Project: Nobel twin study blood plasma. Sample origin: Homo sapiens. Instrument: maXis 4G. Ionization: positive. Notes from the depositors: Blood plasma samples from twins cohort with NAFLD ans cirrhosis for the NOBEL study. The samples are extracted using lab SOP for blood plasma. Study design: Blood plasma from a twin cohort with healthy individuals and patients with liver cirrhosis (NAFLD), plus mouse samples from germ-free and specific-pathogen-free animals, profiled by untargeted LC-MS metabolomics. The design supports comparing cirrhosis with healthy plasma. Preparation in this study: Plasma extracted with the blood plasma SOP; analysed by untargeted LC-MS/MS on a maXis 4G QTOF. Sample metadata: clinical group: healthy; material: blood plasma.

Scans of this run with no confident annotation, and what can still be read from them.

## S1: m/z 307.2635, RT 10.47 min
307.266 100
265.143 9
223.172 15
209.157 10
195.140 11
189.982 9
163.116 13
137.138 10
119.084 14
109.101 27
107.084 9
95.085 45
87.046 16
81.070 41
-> Fragments with one fitting formula: 109.101 C8H13+, 81.070 C6H9+.

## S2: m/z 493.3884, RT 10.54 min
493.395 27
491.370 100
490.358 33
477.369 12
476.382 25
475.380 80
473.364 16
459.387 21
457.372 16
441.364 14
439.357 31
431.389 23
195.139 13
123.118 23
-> Ion formula probably C30H53O5+.

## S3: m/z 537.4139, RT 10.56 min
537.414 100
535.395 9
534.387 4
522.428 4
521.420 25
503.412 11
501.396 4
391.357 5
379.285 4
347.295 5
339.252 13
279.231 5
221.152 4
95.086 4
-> Ion formula probably C30H58NaO6+. This scan alone may not settle the call.

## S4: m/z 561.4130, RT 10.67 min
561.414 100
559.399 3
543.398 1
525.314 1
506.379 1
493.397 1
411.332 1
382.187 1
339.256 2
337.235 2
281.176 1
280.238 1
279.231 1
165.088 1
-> Ion formula probably C32H58NaO6+. Another ion of the same compound would help confirm this.

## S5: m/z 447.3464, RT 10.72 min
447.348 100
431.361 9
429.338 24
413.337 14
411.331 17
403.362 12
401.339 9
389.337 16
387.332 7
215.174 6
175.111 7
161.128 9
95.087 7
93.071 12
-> Composition C28H47O4+; not identified further.

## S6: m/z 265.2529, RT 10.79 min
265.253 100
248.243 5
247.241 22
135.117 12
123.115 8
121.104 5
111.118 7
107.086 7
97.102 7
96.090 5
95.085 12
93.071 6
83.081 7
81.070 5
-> Composition C18H33O+; not identified further.

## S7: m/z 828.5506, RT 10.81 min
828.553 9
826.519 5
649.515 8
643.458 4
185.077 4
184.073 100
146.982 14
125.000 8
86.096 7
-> Ion formula probably C46H80NNaO8P+.
Fragment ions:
828.553 C46H80NNaO8P+ precursor
146.982 C2H5NaO4P+
86.096 C5H12N+

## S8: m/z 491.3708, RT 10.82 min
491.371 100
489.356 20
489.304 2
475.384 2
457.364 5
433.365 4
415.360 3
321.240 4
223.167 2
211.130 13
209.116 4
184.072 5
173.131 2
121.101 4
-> Ion formula probably C28H52NaO5+.

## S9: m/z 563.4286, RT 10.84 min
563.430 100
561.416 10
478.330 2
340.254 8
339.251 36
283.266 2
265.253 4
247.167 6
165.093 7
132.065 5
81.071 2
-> Likely formula C32H60O6 ([M+Na]+, ion C32H60NaO6+). This scan alone may not settle the call.
Fragment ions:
563.430 C32H60NaO6+ precursor
339.251 C18H36NaO4+
265.253 C18H33O+
247.167 C14H24NaO2+
81.071 C6H9+

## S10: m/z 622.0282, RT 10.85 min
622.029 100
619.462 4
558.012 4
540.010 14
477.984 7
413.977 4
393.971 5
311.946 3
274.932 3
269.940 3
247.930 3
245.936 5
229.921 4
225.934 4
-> Losses from the precursor: CH2O2 + H2O to 558.012.

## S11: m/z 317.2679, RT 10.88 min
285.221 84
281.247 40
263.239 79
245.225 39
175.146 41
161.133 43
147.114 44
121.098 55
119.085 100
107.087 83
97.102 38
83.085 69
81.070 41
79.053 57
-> Composition C18H37O4+; not identified further. This scan alone may not settle the call.

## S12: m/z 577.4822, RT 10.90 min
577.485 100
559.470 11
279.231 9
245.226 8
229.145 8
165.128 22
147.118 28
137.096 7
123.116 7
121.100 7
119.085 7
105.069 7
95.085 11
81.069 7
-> Ion formula probably C36H65O5+. This scan alone may not settle the call.
Fragment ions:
577.485 C36H65O5+ precursor
245.226 C18H29+
165.128 C11H17O+
147.118 C11H15+
137.096 C9H13O+
123.116 C9H15+
121.100 C9H13+
119.085 C9H11+
95.085 C7H11+
81.069 C6H9+

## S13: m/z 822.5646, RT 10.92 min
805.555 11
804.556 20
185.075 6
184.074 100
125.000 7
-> Probably PC 38:6;O, C46H80NO9P, as [M+H]+.
Fragment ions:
804.556 C46H79NO8P+
184.074 C5H15NO4P+
125.000 C2H6O4P+

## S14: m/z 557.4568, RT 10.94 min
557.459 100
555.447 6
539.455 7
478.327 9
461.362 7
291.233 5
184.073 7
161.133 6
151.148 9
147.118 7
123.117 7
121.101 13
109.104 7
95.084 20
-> Fragments with one fitting formula: 161.133 C12H17+, 123.117 C9H15+, 121.101 C9H13+.

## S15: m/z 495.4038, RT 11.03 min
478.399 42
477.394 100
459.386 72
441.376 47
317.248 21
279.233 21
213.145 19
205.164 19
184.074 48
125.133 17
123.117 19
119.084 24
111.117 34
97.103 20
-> Losses from the precursor: H2O to 477.394. Fragments with one fitting formula: 125.133 C9H17+, 123.117 C9H15+, 111.117 C8H15+.

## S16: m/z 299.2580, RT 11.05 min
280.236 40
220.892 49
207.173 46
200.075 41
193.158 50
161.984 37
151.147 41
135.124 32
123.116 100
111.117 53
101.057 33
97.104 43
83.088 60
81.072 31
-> Ion formula probably C18H35O3+.

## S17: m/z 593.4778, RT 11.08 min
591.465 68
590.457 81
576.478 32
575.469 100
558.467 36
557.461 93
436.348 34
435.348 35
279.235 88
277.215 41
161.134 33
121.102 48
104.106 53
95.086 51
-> Ion formula probably C36H65O6+.

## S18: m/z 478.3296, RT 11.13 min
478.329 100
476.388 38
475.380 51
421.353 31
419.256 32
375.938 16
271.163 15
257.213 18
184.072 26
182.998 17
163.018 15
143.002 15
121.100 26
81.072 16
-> Ion formula probably C24H49NO6P+. This scan alone may not settle the call.

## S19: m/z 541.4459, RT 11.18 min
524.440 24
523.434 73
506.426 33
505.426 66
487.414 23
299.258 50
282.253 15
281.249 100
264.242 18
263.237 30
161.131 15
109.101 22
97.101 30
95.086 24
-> Likely formula C32H60O6 ([M+H]+, ion C32H61O6+).

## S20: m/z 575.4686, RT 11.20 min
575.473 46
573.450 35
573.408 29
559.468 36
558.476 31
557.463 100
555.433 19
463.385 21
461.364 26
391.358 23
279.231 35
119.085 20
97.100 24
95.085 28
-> Ion formula probably C36H63O5+. This scan alone may not settle the call.

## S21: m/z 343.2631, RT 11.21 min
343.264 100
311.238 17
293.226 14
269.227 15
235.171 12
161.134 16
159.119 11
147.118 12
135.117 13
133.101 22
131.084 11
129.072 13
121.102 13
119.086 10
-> Composition C23H35O2+; not identified further.

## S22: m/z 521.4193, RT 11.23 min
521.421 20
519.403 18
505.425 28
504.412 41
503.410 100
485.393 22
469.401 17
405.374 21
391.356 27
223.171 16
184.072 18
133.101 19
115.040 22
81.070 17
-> Ion formula probably C32H57O5+. This scan alone may not settle the call.
Fragment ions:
521.421 C32H57O5+ precursor
503.410 C32H55O4+
405.374 C27H49O2+
391.356 C26H47O2+
133.101 C10H13+
115.040 C5H7O3+
81.070 C6H9+

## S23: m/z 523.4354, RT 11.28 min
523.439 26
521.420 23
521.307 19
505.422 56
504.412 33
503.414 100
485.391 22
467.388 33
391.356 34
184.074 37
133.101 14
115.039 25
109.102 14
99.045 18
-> Fragments with one fitting formula: 133.101 C10H13+, 115.039 C5H7O3+, 109.102 C8H13+.

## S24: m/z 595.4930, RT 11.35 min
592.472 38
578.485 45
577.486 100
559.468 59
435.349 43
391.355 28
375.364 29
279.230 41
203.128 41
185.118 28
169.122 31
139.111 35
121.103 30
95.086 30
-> Composition C36H67O6+; not identified further.

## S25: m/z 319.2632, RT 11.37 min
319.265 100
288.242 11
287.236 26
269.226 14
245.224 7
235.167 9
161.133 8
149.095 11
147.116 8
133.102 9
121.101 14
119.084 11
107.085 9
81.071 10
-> Tentatively the lipid FA 20:4 methyl ester (C21H34O2, [M+H]+).

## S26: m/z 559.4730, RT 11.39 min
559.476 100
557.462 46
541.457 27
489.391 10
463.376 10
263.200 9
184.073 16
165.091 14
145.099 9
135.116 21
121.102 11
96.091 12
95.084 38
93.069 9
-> Fragments with one fitting formula: 121.102 C9H13+.

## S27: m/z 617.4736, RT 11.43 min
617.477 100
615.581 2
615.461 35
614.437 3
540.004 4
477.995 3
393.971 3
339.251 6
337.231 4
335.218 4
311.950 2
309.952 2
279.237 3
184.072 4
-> Ion formula probably C36H66NaO6+. This scan alone may not settle the call.

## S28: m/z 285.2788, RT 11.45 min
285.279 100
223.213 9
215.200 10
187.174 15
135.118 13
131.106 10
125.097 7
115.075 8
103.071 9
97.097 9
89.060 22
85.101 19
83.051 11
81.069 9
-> Composition C18H37O2+; not identified further.

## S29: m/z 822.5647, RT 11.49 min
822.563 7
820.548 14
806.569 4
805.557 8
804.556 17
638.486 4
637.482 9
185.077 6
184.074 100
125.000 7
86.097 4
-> Probably PC 38:6;O, C46H80NO9P, as [M+H]+.
Fragment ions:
822.563 C46H81NO9P+ precursor
804.556 C46H79NO8P+
184.074 C5H15NO4P+
125.000 C2H6O4P+
86.097 C5H12N+
